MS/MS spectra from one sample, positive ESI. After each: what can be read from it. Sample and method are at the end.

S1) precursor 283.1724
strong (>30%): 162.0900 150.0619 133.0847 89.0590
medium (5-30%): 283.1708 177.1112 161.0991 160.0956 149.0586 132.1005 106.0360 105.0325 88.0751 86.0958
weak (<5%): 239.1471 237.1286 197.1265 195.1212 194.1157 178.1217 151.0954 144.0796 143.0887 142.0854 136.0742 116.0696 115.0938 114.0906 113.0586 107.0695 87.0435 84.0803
Fragments with one fitting formula: 160.0956 C7H14NO3+, 133.0847 C6H13O3+, 132.1005 C6H14NO2+, 89.0590 C4H9O2+, 88.0751 C4H10NO+, 86.0958 C5H12N+. Commonly read as 133.0847 (polyethylene glycol unit), 89.0590 (polyethylene glycol unit), though other structures fit. No formula scored well. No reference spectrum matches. Elutes at 1.5 min.

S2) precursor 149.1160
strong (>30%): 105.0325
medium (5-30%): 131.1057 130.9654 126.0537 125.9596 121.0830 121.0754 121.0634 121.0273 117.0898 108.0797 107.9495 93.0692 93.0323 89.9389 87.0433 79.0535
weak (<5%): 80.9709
The ion is C7H17O3+. This scan alone may not settle the call. Elutes at 1.6 min.

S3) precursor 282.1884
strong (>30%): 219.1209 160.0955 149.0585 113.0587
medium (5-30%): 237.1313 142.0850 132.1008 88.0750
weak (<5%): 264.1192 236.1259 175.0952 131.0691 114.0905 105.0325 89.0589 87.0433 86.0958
C12H28NO6+; most likely C12H24O6 as [M+NH4]+. No structure assigned. (p = 0.81). Elutes at 1.6 min.
Peak assignments: 237.1313: C10H21O6+ loss of C2H7N | 219.1209: C10H19O5+ loss of C2H9NO | 149.0585: C9H9O2+ | 113.0587: C6H9O2+ | 105.0325: C7H5O+

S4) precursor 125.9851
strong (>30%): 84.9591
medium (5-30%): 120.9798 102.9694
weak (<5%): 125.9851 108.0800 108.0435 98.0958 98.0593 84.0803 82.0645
Probably not a sample metabolite as such: calcium adduct ion, CaC3H4NO2+. (p = 0.65). Elutes at 1.6 min.

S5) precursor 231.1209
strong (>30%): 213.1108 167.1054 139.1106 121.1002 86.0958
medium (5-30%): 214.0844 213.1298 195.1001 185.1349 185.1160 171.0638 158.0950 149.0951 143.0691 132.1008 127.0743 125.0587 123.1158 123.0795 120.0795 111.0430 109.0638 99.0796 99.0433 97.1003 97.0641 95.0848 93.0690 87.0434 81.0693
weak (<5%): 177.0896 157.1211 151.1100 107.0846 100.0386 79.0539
Neutral losses: H2O to 213.1108, 2 H2O to 195.1001, CH2O2 + H2O to 167.1054. Fragments with one fitting formula: 158.0950 C11H12N+, 143.0691 C7H11O3+, 139.1106 C9H15O+, 127.0743 C7H11O2+, 125.0587 C7H9O2+, 123.1158 C9H15+, 123.0795 C8H11O+, 121.1002 C9H13+, 120.0795 C8H10N+, 111.0430 C6H7O2+, 109.0638 C7H9O+, 99.0796 C6H11O+, 99.0433 C5H7O2+, 97.1003 C7H13+, 97.0641 C6H9O+, 95.0848 C7H11+, 93.0690 C7H9+, 87.0434 C4H7O2+, 86.0958 C5H12N+, 81.0693 C6H9+. Commonly read as 86.0958 (leucine or isoleucine immonium), though other structures fit. No formula scored well. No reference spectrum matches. Elutes at 1.7 min.

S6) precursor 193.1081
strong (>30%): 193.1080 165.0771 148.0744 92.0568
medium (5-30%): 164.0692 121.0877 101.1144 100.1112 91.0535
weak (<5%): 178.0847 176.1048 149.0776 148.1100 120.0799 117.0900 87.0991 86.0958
Neutral losses: C2H4 to 165.0771. Fragments with one fitting formula: 100.1112 C6H14N+. No formula scored well. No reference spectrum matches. Elutes at 1.7 min.

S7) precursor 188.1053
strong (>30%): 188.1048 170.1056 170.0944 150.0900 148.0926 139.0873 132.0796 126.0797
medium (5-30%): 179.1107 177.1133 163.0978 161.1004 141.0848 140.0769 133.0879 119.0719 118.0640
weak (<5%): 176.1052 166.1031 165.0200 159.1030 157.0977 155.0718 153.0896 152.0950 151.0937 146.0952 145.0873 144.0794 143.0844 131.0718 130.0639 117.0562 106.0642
The ion is C12H14NO+. Elutes at 1.8 min.

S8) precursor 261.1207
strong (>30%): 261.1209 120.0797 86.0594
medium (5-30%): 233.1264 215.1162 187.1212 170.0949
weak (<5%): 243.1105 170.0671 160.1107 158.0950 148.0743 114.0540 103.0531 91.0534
Likely cyclo(-L-Phe-D-6-Hyp), O=C1C(Cc2ccccc2)N=C(O)C2(O)CCCN12 or a close isomer (C14H16N2O3, [M+H]+). Class: Carboxylic acids and derivatives. (p = 0.74). Elutes at 1.8 min.
Chance of each structure for C14H16N2O3 [M+H]+: cyclo(Phe-4-Hyp), O=C1C(Cc2ccccc2)N=C(O)C2CC(O)CN12: 30% | cyclo(-L-Phe-D-6-Hyp), O=C1C(Cc2ccccc2)N=C(O)C2(O)CCCN12: 22% | O=C1NC(Cc2ccccc2)C(=O)N2CCC(O)C12: 8% | 3S-hydroxylcyclo(S-Pro-S-Phe), O=C1NC(Cc2ccccc2)C(=O)N2C(O)CCC12: 6% | not listed: 34%
Peak assignments: 261.1209: precursor | 243.1105: C14H15N2O2+ loss of H2O | 233.1264: C13H17N2O2+ loss of CO | 215.1162: C13H15N2O+ loss of CH2O2 | 187.1212: C12H15N2+ loss of C2H2O3 | 170.0949: C12H12N+ loss of C2H5NO3 | 120.0797: C8H10N+ | 86.0594: C4H8NO+

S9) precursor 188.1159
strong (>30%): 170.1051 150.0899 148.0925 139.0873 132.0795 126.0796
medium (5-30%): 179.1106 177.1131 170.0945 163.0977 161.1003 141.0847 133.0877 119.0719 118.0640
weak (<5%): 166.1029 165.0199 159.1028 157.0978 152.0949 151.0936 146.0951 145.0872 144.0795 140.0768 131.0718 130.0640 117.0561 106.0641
Tentative composition C11H14N3+. Some main peaks are unassigned, so the spectrum may be mixed. Elutes at 1.8 min.

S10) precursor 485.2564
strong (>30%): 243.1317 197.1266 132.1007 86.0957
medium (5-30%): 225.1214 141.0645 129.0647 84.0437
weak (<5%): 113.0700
Tentative composition C22H37N4O8+. Class: Carboxylic acids and derivatives. (p = 0.90). Elutes at 1.8 min.
Peak assignments: 243.1317: C11H19N2O4+ | 225.1214: C11H17N2O3+ | 197.1266: C10H17N2O2+ | 141.0645: C6H9N2O2+ | 132.1007: C6H14NO2+ | 129.0647: C5H9N2O2+ | 86.0957: C5H12N+ | 84.0437: C4H6NO+

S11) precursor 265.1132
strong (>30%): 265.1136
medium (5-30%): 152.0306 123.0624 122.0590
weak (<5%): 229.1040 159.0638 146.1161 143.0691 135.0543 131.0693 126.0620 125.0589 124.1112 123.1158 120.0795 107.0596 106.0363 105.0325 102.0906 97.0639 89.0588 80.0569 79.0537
Tentative composition C11H18N2NaO4+. Another ion of the same compound would help confirm this. (p = 0.88). Elutes at 1.9 min.
Peak assignments: 265.1136: precursor | 152.0306: C5H7NNaO3+ | 146.1161: C7H16NO2+ | 143.0691: C7H11O3+ | 135.0543: C7H7N2O+ | 131.0693: C6H11O3+ | 125.0589: C7H9O2+ | 124.1112: C8H14N+ | 123.1158: C9H15+ | 122.0590: C7H8NO+ | 120.0795: C8H10N+ | 107.0596: C6H7N2+ | 105.0325: C7H5O+ | 102.0906: C5H12NO+ | 97.0639: C6H9O+ | 79.0537: C6H7+

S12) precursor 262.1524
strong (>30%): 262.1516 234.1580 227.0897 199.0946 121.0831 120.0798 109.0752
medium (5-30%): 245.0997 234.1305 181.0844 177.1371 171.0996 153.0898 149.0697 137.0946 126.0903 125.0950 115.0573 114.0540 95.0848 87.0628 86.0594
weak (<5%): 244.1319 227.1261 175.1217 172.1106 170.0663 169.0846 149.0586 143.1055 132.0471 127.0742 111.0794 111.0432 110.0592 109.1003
C14H20N3O2+; most likely C14H19N3O2 as [M+H]+. No structure assigned. (p = 0.76). Elutes at 1.9 min.
Chance of each structure for C14H19N3O2 [M+H]+: CC(C)CC1C(=O)NCC(=O)N1Cc1ccccn1: 6% | 6,6-diethyl-1-(pyridin-2-ylmethyl)piperazine-2,5-dione, CCC1(CC)C(=O)NCC(=O)N1Cc1ccccn1: 4% | 6-butan-2-yl-1-(pyridin-2-ylmethyl)piperazine-2,5-dione, CCC(C)C1C(=O)NCC(=O)N1Cc1ccccn1: 3% | not listed: 87%
Peak assignments: 262.1516: precursor | 234.1580: C13H20N3O+ loss of CO | 177.1371: C11H17N2+ loss of C3H3NO2 | 175.1217: C11H15N2+ loss of C3H5NO2 | 172.1106: C12H14N+ loss of C2H6N2O2 | 153.0898: C9H13O2+ | 149.0697: C8H9N2O+ | 143.1055: C8H15O2+ | 137.0946: C9H13O+ | 127.0742: C7H11O2+ | 126.0903: C7H12NO+ | 125.0950: C8H13O+ | 120.0798: C8H10N+ | 114.0540: C5H8NO2+ | 111.0794: C7H11O+ | 111.0432: C6H7O2+ | 110.0592: C6H8NO+ | 109.1003: C8H13+ | 109.0752: C6H9N2+ | 95.0848: C7H11+ | 86.0594: C4H8NO+

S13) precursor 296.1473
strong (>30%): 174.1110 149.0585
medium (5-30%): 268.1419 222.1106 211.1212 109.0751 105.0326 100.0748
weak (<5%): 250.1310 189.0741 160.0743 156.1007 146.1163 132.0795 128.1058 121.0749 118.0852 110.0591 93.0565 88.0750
Fragments with one fitting formula: 174.1110 C8H16NO3+, 109.0751 C6H9N2+, 100.0748 C5H10NO+. Ranked ion formulas (unconfirmed): C15H22NO5+ (score 0.09, explains 78%). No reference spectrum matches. Elutes at 1.9 min.

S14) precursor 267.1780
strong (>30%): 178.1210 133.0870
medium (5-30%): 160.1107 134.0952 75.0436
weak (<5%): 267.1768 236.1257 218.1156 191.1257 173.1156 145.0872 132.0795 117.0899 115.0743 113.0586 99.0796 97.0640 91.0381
The ion is C12H27O6+. This scan alone may not settle the call. Elutes at 1.9 min.

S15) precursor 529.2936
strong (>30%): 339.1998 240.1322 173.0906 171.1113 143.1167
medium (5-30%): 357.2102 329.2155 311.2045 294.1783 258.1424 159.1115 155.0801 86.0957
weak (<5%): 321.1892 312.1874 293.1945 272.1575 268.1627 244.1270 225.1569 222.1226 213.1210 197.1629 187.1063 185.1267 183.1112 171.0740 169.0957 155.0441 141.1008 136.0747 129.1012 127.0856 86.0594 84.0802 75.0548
Fragments with one fitting formula: 173.0906 C7H13N2O3+, 171.1113 C8H15N2O2+, 159.1115 C7H15N2O2+, 155.0801 C7H11N2O2+, 143.1167 C7H15N2O+, 86.0957 C5H12N+. Commonly read as 86.0957 (leucine or isoleucine immonium), though other structures fit. Ranked ion formulas (unconfirmed): C23H41N6O8+ (score 0.19, explains 100%). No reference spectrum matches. Elutes at 1.9 min.

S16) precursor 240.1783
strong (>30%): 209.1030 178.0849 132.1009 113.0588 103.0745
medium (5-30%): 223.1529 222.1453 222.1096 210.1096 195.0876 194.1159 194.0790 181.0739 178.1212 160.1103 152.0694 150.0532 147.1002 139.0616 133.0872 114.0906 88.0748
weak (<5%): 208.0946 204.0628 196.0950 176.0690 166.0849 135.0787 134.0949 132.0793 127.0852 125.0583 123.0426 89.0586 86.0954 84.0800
Tentatively Tetraglyme, COCCOCCOCCOCCOC (C10H22O5, [M+NH4]+). Elutes at 2.0 min.

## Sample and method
Source: Homo sapiens
Instrument: Q Exactive
This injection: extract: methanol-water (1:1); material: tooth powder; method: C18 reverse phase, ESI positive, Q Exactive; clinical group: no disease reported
Title: phase2 1000 teeth
Keywords: Teeth, Stains
MassIVE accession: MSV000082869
